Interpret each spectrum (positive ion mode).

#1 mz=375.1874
strong (>30%): 86.0966 [C5H12N+] 147.1129 [C6H15N2O2+] 84.0810 [C5H10N+] 70.0655 [C4H8N+] 72.0811 [C4H10N+] 102.0551 [C4H8NO2+] 129.1022 [C6H13N2O+] 84.0446 [C4H6NO+] 244.0927 [C9H14N3O5+] 130.0867 [C6H12NO2+] 216.0978 [C8H14N3O4+]
medium (5-30%): 87.0554 [C3H7N2O+] 181.0608 [C8H9N2O3+] 132.1021 [C6H14NO2+]
Result: C15H27N4O7+; most likely C15H26N4O7 as [M+H]+. No structure assigned. A better scan would help confirm this. Retention time: 0.9 min.
Structure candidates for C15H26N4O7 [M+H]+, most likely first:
- Asn-Glu-Ile, CCC(C)C(NC(=O)C(CCC(=O)O)NC(=O)C(N)CC(N)=O)C(=O)O: 0.07
- Asn-Glu-Leu, CC(C)CC(NC(=O)C(CCC(=O)O)NC(=O)C(N)CC(N)=O)C(=O)O: 0.05
- other: 0.88

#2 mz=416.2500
strong (>30%): 86.0966 [C5H12N+] 70.0655 [C4H8N+] 72.0811 [C4H10N+]
medium (5-30%): 157.1337 [C8H17N2O+] 185.1287 [C9H17N2O2+] 84.0811 [C5H10N+] 143.0815 [C6H11N2O2+] 129.1027 [C6H13N2O+] 147.1127 [C6H15N2O2+] 175.1191 [C6H15N4O2+] 130.0862 [C6H12NO2+] 84.0446 [C4H6NO+] 155.0818 [C7H11N2O2+] 143.1178 [C7H15N2O+]
Result: Ion formula probably C18H34N5O6+. Retention time: 0.9 min.

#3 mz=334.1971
strong (>30%): 130.0864 [C6H12NO2+] 175.1077 [C7H15N2O3+] 203.1029 [C8H15N2O4+] 86.0966 [C5H12N+] 74.0604 [C3H8NO+] 157.0974 [C7H13N2O2+]
medium (5-30%): 272.1602 [C12H22N3O4+ (loss of C2H6O2)] 233.1503 [C10H21N2O4+] 159.0916 [C10H11N2+] 84.0445 [C4H6NO+] 112.0759 [C6H10NO+] 70.0655 [C4H8N+] 72.0810 [C4H10N+] 84.0810 [C5H10N+]
Result: Tentatively Thr-Thr-Leu, CC(C)CC(NC(=O)C(NC(=O)C(N)C(C)O)C(C)O)C(=O)O or a related isomer (C14H27N3O6, [M+H]+). Likely class: Polypeptides. Retention time: 0.9 min.
Structure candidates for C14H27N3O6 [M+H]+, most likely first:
- Thr-Thr-Leu, CC(C)CC(NC(=O)C(NC(=O)C(N)C(C)O)C(C)O)C(=O)O: 0.15
- Thr-Thr-Ile, CCC(C)C(NC(=O)C(NC(=O)C(N)C(C)O)C(C)O)C(=O)O: 0.11
- other: 0.74

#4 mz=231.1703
strong (>30%): 86.0965 [C5H12N+] 72.0811 [C4H10N+] 85.0286 [C4H5O2+]
medium (5-30%): 173.0811 231.1707 [C11H23N2O3+ precursor]
weak (<5%): 132.1020 [C6H14NO2+ (loss of C5H9NO)]
Result: Tentatively ValylIsoleucine, CCC(C)C(NC(=O)C(N)C(C)C)C(=O)O or a related isomer (C11H22N2O3, [M+H]+). Likely class: Carboxylic acids and derivatives. Retention time: 0.7 min.

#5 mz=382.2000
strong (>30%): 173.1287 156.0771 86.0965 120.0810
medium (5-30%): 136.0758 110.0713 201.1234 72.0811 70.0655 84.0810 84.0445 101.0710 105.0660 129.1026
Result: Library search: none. Formula: undetermined. Fragments with one fitting formula: 129.1026 C6H13N2O+, 120.0810 C8H10N+, 110.0713 C5H8N3+, 105.0660 C3H9N2O2+, 101.0710 C4H9N2O+, 86.0965 C5H12N+, 84.0810 C5H10N+, 84.0445 C4H6NO+, 72.0811 C4H10N+, 70.0655 C4H8N+. Commonly read as 120.0810 (phenylalanine immonium), 110.0713 (histidine immonium), 86.0965 (leucine or isoleucine immonium), though other structures fit. Retention time: 0.9 min.

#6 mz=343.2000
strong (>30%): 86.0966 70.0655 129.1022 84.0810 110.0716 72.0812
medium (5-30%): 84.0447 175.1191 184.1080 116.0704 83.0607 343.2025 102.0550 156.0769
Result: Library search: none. Formula: undetermined. Fragments with one fitting formula: 116.0704 C5H10NO2+, 102.0550 C4H8NO2+, 86.0966 C5H12N+, 84.0810 C5H10N+, 84.0447 C4H6NO+, 83.0607 C4H7N2+, 72.0812 C4H10N+, 70.0655 C4H8N+. Commonly read as 86.0966 (leucine or isoleucine immonium), 84.0810 (lysine or pipecolate immonium), 84.0447 (glutamate or glutamine fragment), though other structures fit. Retention time: 0.7 min.

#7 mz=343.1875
strong (>30%): 343.1882 [C17H23N6O2+ precursor] 284.1392 [C16H18N3O2+ (loss of CH5N3)]
medium (5-30%): 130.0652 [C9H8N+] 155.0817 [C7H11N2O2+] 326.1613 [C17H20N5O2+ (loss of NH3)] 153.0661 [C7H9N2O2+] 70.0655 [C4H8N+] 86.0966 [C5H12N+] 170.0602 [C11H8NO+] 283.1550 [C16H19N4O+ (loss of CH4N2O)] 132.0809 [C9H10N+]
weak (<5%): 84.0810 [C5H10N+] 129.1024 [C6H13N2O+] 115.0868 [C5H11N2O+]
Result: Tentatively NC(N)=NCCCC1NC(=O)C(Cc2c[nH]c3ccccc23)NC1=O or a related isomer (C17H22N6O2, [M+H]+). Likely class: Indoles and derivatives. Retention time: 0.8 min.
Structure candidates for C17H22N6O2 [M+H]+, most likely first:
- NC(N)=NCCCC1NC(=O)C(Cc2c[nH]c3ccccc23)NC1=O: 0.54
- other: 0.46

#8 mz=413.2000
strong (>30%): 413.2025 [C16H30N4NaO7+ precursor] 70.0656 [C4H8N+] 300.1169 [C10H19N3NaO6+] 256.0906 [C8H15N3NaO5+] 86.0965 [C5H12N+] 84.0808 [C5H10N+] 72.0810 [C4H10N+]
medium (5-30%): 136.0759 [C8H10NO+] 110.0713 [C5H8N3+] 129.1022 [C6H13N2O+] 369.1772 84.0444 [C4H6NO+] 116.0707 [C5H10NO2+] 102.0551 [C4H8NO2+]
Result: C16H30N4NaO7+; most likely C16H30N4O7 as [M+Na]+. No structure assigned. Retention time: 0.9 min.

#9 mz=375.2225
strong (>30%): 86.0965 [C5H12N+] 70.0655 [C4H8N+] 72.0811 [C4H10N+] 84.0810 [C5H10N+] 129.1023 [C6H13N2O+] 147.1129 [C6H15N2O2+] 130.0864 [C6H12NO2+]
medium (5-30%): 102.0551 [C4H8NO2+] 84.0445 [C4H6NO+] 216.0987 [C8H14N3O4+] 201.1235 [C9H17N2O3+] 181.0614 [C8H9N2O3+] 110.0714 [C5H8N3+] 217.0824 [C8H13N2O5+]
Result: C16H31N4O6+; most likely C16H30N4O6 as [M+H]+. No structure assigned. A better scan would help confirm this. Retention time: 0.9 min.

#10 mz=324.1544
strong (>30%): 120.0810 [C8H10N+] 166.0865 [C9H12NO2+] 86.0966 [C5H12N+] 131.0816 [C5H11N2O2+] 110.0714 [C5H8N3+] 74.0604 [C3H8NO+] 159.0767 [C6H11N2O3+] 70.0655 [C4H8N+] 72.0811 [C4H10N+] 113.0710 [C5H9N2O+]
medium (5-30%): 86.0601 [C4H8NO+] 84.0811 [C5H10N+] 235.1195 [C13H17NO3+•] 227.1140
Result: Tentatively Gly-Thr-Phe, CC(O)C(NC(=O)CN)C(=O)NC(Cc1ccccc1)C(=O)O or a related isomer (C15H21N3O5, [M+H]+). Likely class: Carboxylic acids and derivatives. Retention time: 1.0 min.
Structure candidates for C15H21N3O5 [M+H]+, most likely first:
- Gly-Thr-Phe, CC(O)C(NC(=O)CN)C(=O)NC(Cc1ccccc1)C(=O)O: 0.61
- Thr-Gly-Phe, CC(O)C(N)C(=O)NCC(=O)NC(Cc1ccccc1)C(=O)O: 0.05
- other: 0.34

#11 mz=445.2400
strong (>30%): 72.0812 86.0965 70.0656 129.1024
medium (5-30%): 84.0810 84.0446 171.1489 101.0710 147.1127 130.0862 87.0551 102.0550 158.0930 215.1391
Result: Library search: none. Formula: undetermined. Fragments with one fitting formula: 147.1127 C6H15N2O2+, 129.1024 C6H13N2O+, 102.0550 C4H8NO2+, 101.0710 C4H9N2O+, 87.0551 C3H7N2O+, 86.0965 C5H12N+, 84.0810 C5H10N+, 84.0446 C4H6NO+, 72.0812 C4H10N+, 70.0656 C4H8N+. Commonly read as 86.0965 (leucine or isoleucine immonium), 84.0810 (lysine or pipecolate immonium), 84.0446 (glutamate or glutamine fragment), though other structures fit. Retention time: 0.7 min.

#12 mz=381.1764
strong (>30%): 120.0809 [C8H10N+] 86.0967 [C5H12N+] 72.0811 [C4H10N+] 74.0603 [C3H8NO+] 166.0868 [C9H12NO2+] 84.0809 [C5H10N+] 129.1029 [C6H13N2O+] 216.0979 [C8H14N3O4+] 188.1030 [C7H14N3O3+] 173.1283 [C8H17N2O2+] 171.0768 [C7H11N2O3+] 129.0659 [C5H9N2O2+] 143.0816 [C6H11N2O2+]
medium (5-30%): 70.0655 [C4H8N+]
Result: C17H25N4O6+; most likely C17H24N4O6 as [M+H]+. No structure assigned. A better scan would help confirm this. Retention time: 1.0 min.

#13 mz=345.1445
strong (>30%): 136.0758 [C8H10NO+] 86.0966 [C5H12N+]
medium (5-30%): 72.0811 [C4H10N+] 157.1336 129.1023 [C6H13N2O+] 84.0808 [C5H10N+] 70.0654 [C4H8N+] 175.1194 147.1130 [C6H15N2O2+] 161.0923 [C6H13N2O3+] 185.1286 84.0446 [C4H6NO+] 130.0863 [C6H12NO2+] 119.0491 [C8H7O+]
Result: Likely Tyr-Tyr, NC(Cc1ccc(O)cc1)C(=O)NC(Cc1ccc(O)cc1)C(=O)O or a close isomer (C18H20N2O5, [M+H]+). Retention time: 0.8 min.
Structure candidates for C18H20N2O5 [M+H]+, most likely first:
- Tyr-Tyr, NC(Cc1ccc(O)cc1)C(=O)NC(Cc1ccc(O)cc1)C(=O)O: 0.89
- other: 0.11

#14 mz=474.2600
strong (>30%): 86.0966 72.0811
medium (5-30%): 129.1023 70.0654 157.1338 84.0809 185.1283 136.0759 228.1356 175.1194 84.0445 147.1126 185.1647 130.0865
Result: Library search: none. Tentative formulas, best first: C25H36N3O6+ 0.30. Fragments with one fitting formula: 157.1338 C8H17N2O+, 147.1126 C6H15N2O2+, 136.0759 C8H10NO+, 130.0865 C6H12NO2+, 86.0966 C5H12N+, 84.0809 C5H10N+, 84.0445 C4H6NO+, 72.0811 C4H10N+, 70.0654 C4H8N+. Commonly read as 86.0966 (leucine or isoleucine immonium), 84.0809 (lysine or pipecolate immonium), 70.0654 (proline immonium), though other structures fit. Retention time: 0.9 min.

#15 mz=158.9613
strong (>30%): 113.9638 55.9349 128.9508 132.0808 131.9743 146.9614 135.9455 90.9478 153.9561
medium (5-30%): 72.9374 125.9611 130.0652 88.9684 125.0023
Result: Likely inorganic or metal-containing ion. Retention time: 0.8 min.

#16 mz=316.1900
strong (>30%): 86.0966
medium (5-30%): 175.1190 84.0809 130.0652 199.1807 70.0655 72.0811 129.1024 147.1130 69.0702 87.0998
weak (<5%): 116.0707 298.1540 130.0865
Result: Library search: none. Tentative formulas, best first: C19H26NO3+ 0.55. Under C19H26NO3+: fragment formulas: 130.0865 C6H12NO2+, 130.0652 C9H8N+, 116.0707 C5H10NO2+, 86.0966 C5H12N+, 84.0809 C5H10N+, 72.0811 C4H10N+, 70.0655 C4H8N+, 69.0702 C5H9+. Retention time: 0.7 min.

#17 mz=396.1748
strong (>30%): 120.0809 [C8H10N+] 72.0812 [C4H10N+] 86.0967 [C5H12N+] 136.0759 [C8H10NO+]
medium (5-30%): 187.1083 [C8H15N2O3+] 249.1240 [C13H17N2O3+] 84.0810 [C5H10N+] 182.0816 [C9H12NO3+] 84.0446 [C4H6NO+] 110.0714 [C5H8N3+] 129.1024 [C6H13N2O+] 70.0655 [C4H8N+] 249.1600 [C14H21N2O2+] 215.1031 [C9H15N2O4+]
Result: C18H26N3O7+; most likely C18H25N3O7 as [M+H]+. No structure assigned. A better scan would help confirm this. Retention time: 1.1 min.
Structure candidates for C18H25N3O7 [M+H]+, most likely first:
- Glu-Thr-Phe, CC(O)C(NC(=O)C(N)CCC(=O)O)C(=O)NC(Cc1ccccc1)C(=O)O: 0.39
- Thr-Glu-Phe, CC(O)C(N)C(=O)NC(CCC(=O)O)C(=O)NC(Cc1ccccc1)C(=O)O: 0.03
- other: 0.58

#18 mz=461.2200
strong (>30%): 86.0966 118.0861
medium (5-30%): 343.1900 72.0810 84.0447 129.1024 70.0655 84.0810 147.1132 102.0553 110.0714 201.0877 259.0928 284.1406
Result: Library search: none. Formula: undetermined. Fragments with one fitting formula: 147.1132 C6H15N2O2+, 118.0861 C5H12NO2+, 102.0553 C4H8NO2+, 86.0966 C5H12N+, 84.0810 C5H10N+, 84.0447 C4H6NO+, 72.0810 C4H10N+, 70.0655 C4H8N+. Commonly read as 86.0966 (leucine or isoleucine immonium), 84.0810 (lysine or pipecolate immonium), 84.0447 (glutamate or glutamine fragment), though other structures fit. Retention time: 0.8 min.

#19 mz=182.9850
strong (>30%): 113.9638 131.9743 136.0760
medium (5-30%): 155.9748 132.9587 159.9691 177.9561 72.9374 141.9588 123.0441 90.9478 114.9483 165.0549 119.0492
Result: Reads as iron adduct ion (FeC5H7N2O2+). Retention time: 0.9 min.

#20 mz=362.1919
strong (>30%): 86.0966 [C5H12N+] 203.1026 [C8H15N2O4+] 231.0976 [C9H15N2O5+] 74.0605 [C3H8NO+] 84.0808 [C5H10N+] 129.1028 [C6H13N2O+] 147.1130 [C6H15N2O2+] 70.0654 [C4H8N+] 84.0446 [C4H6NO+] 72.0810 [C4H10N+] 185.0920 [C8H13N2O3+] 140.0705 [C7H10NO2+] 110.0714 [C5H8N3+] 132.1023 [C6H14NO2+]
Result: Tentatively Thr-Glu-Ile, CCC(C)C(NC(=O)C(CCC(=O)O)NC(=O)C(N)C(C)O)C(=O)O or a related isomer (C15H27N3O7, [M+H]+). Likely class: Polypeptides. Retention time: 1.0 min.
Structure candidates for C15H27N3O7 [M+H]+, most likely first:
- Thr-Glu-Leu, CC(C)CC(NC(=O)C(CCC(=O)O)NC(=O)C(N)C(C)O)C(=O)O: 0.25
- Thr-Glu-Ile, CCC(C)C(NC(=O)C(CCC(=O)O)NC(=O)C(N)C(C)O)C(=O)O: 0.09
- other: 0.66

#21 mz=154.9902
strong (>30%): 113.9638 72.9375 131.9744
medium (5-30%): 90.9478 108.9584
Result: Likely inorganic or metal-containing ion. Retention time: 1.0 min.

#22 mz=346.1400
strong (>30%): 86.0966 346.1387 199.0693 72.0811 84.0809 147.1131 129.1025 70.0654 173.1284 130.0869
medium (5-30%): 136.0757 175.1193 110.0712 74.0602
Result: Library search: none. Formula: undetermined. Fragments with one fitting formula: 147.1131 C6H15N2O2+, 130.0869 C6H12NO2+, 129.1025 C6H13N2O+, 110.0712 C5H8N3+, 86.0966 C5H12N+, 84.0809 C5H10N+, 74.0602 C3H8NO+, 72.0811 C4H10N+, 70.0654 C4H8N+. Commonly read as 110.0712 (histidine immonium), 86.0966 (leucine or isoleucine immonium), 84.0809 (lysine or pipecolate immonium), though other structures fit. Retention time: 1.1 min.

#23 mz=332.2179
strong (>30%): 86.0966 [C5H12N+]
medium (5-30%): 72.0812 [C4H10N+] 199.1806 [C11H23N2O+] 185.1651 [C10H21N2O+] 129.1022 [C6H13N2O+] 84.0810 [C5H10N+] 70.0655 [C4H8N+] 147.1129 [C6H15N2O2+] 215.1398 [C10H19N2O3+] 84.0446 [C4H6NO+] 213.1601 [C11H21N2O2+]
weak (<5%): 120.0810 [C8H10N+] 130.0865 [C6H12NO2+] 227.1759 [C12H23N2O2+]
Result: C15H30N3O5+; most likely C15H29N3O5 as [M+H]+. No structure assigned. Likely class: Polypeptides. Retention time: 0.7 min.
Structure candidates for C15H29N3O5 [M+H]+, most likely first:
- Ile-Ile-Ser, CCC(C)C(N)C(=O)NC(C(=O)NC(CO)C(=O)O)C(C)CC: 0.09
- Ile-Leu-Ser, CCC(C)C(N)C(=O)NC(CC(C)C)C(=O)NC(CO)C(=O)O: 0.08
- Leu-Ile-Ser, CCC(C)C(NC(=O)C(N)CC(C)C)C(=O)NC(CO)C(=O)O: 0.07
- Leu-Leu-Ser, CC(C)CC(N)C(=O)NC(CC(C)C)C(=O)NC(CO)C(=O)O: 0.05
- other: 0.71

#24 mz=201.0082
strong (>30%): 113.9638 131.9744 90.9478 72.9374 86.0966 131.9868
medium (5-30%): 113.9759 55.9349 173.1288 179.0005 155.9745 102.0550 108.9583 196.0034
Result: Likely inorganic or metal-containing ion. Retention time: 1.0 min.

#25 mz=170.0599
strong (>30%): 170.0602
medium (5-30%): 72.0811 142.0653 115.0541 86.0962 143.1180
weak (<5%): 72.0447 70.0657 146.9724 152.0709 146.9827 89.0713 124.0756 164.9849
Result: Composition C11H8NO+; not identified further. Retention time: 0.8 min.

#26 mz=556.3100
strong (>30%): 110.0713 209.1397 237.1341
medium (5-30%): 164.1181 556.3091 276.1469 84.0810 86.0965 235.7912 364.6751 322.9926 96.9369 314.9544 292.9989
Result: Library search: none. Formula: undetermined. Fragments with one fitting formula: 164.1181 C9H14N3+, 110.0713 C5H8N3+, 86.0965 C5H12N+, 84.0810 C5H10N+. Commonly read as 110.0713 (histidine immonium), though other structures fit. Retention time: 0.8 min.

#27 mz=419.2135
strong (>30%): 86.0966 [C5H12N+] 173.1287 [C8H17N2O2+] 72.0810 [C4H10N+]
medium (5-30%): 201.1234 [C9H17N2O3+] 129.1022 [C6H13N2O+] 201.0874 [C8H13N2O4+] 70.0655 [C4H8N+] 84.0810 [C5H10N+] 120.0809 [C8H10N+] 175.1193 [C6H15N4O2+] 173.0558 [C6H9N2O4+] 84.0446 [C4H6NO+] 247.1279 [C10H19N2O5+] 101.0709 [C4H9N2O+]
Result: C17H31N4O8+; most likely C17H30N4O8 as [M+H]+. No structure assigned. Retention time: 0.9 min.

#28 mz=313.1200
strong (>30%): 104.0529 [C4H10NS+] 136.0761 [C8H10NO+] 86.0967 [C5H12N+] 56.0500 [C3H6N+] 70.0655 [C4H8N+] 72.0811 [C4H10N+] 110.0713 84.0810 [C5H10N+] 129.1023 [C6H13N2O+]
medium (5-30%): 84.0446 [C4H6NO+] 60.0448 [C2H6NO+] 147.1133 [C6H15N2O2+] 130.0864 [C6H12NO2+] 116.0706 [C5H10NO2+]
Result: C14H21N2O4S+; most likely C14H20N2O4S as [M+H]+. No structure assigned. Likely class: Carboxylic acids and derivatives. Retention time: 0.8 min.
Structure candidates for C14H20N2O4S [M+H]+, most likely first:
- Methionyl-tyrosine, CSCCC(N)C(=O)NC(Cc1ccc(O)cc1)C(=O)O: 0.49
- Tyr-Met, CSCCC(NC(=O)C(N)Cc1ccc(O)cc1)C(=O)O: 0.04
- other: 0.47

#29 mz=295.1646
strong (>30%): 86.0966 [C5H12N+]
medium (5-30%): 120.0809 [C8H10N+] 84.0809 [C5H10N+] 129.1023 [C6H13N2O+] 147.1130 [C6H15N2O2+] 72.0811 [C4H10N+] 84.0444 [C4H6NO+] 130.0862 [C6H12NO2+] 69.0703 [C5H9+] 83.0607 [C4H7N2+] 276.1324
weak (<5%): 183.0741 166.0863 [C9H12NO2+] 136.0759 [C8H10NO+]
Result: Likely H-Leu-Tyr-OH, CC(C)CC(N)C(=O)NC(Cc1ccc(O)cc1)C(=O)O or a close isomer (C15H22N2O4, [M+H]+). Likely class: Carboxylic acids and derivatives. Retention time: 0.8 min.
Structure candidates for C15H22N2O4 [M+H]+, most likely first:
- Ile-Tyr, CCC(C)C(N)C(=O)NC(Cc1ccc(O)cc1)C(=O)O: 0.27
- H-Leu-Tyr-OH, CC(C)CC(N)C(=O)NC(Cc1ccc(O)cc1)C(=O)O: 0.11
- other: 0.62

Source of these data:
Sample origin: Mus musculus
MS platform: Q Exactive
Preparation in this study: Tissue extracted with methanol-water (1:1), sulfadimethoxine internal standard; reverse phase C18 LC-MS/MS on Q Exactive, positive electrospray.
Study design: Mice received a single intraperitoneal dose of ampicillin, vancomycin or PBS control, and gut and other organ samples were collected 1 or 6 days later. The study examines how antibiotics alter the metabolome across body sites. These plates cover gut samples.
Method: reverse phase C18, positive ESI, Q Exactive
Material: caecum
Extract: methanol-water (1:1)
Title: ABX 3D Mouse Plates 1-16
